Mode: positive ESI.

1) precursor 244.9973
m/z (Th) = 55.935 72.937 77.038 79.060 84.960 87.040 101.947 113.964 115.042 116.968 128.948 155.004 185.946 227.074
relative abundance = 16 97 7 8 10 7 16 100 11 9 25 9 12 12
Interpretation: Likely metal adduct ion. (p = 0.56). RT = 3.1 min

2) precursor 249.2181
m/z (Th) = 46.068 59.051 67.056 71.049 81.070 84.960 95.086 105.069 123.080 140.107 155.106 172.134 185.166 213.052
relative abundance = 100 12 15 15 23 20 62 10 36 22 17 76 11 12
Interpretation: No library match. No confident formula. RT = 3.2 min

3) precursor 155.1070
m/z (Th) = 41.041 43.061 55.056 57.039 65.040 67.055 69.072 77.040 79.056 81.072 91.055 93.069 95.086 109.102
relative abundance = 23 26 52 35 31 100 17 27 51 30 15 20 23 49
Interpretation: C9H15O2+; most likely C9H14O2 as [M+H]+. No structure assigned. Some main peaks are unassigned, so the spectrum may be mixed. RT = 3.8 min

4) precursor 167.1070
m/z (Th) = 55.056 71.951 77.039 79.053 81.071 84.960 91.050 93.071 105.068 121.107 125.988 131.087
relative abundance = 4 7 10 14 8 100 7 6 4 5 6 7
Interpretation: Tentative composition C10H15O2+. Another ion of the same compound would help confirm this. Some main peaks are unassigned, so the spectrum may be mixed. RT = 3.1 min

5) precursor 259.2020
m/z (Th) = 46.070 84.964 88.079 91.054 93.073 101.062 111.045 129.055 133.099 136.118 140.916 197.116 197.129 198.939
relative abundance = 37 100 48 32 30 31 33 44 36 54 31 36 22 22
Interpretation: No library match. No confident formula. RT = 2.8 min

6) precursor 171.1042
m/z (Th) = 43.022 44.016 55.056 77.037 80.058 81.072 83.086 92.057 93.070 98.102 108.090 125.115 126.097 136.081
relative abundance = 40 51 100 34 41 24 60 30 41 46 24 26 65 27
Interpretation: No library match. No confident formula. RT = 2.7 min

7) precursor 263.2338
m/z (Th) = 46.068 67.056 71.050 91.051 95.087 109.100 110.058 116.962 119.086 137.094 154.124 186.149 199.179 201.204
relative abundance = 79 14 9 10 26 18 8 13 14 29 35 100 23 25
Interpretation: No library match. No confident formula. RT = 3.8 min

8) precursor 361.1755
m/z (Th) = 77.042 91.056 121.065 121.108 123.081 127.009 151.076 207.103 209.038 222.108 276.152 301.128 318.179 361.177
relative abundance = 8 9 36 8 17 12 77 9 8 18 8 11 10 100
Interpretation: Tentative composition C19H25N2O5+. A better scan would help confirm this. (p = 0.71). RT = 3.7 min.
Peak formulas, by exact mass: 91.056 C7H7+; 121.065 C8H9O+; 123.081 C8H11O+; 151.076 C9H11O2+; 207.103 C12H15O3+; 361.177 C19H25N2O5+ precursor

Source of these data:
Source given for the study: unidentified soil organisms
Acquired on: TripleTOF 5600
Method: positive mode, TripleTOF 5600
Material: soil
Dataset: Nitrogen deposition soil samples
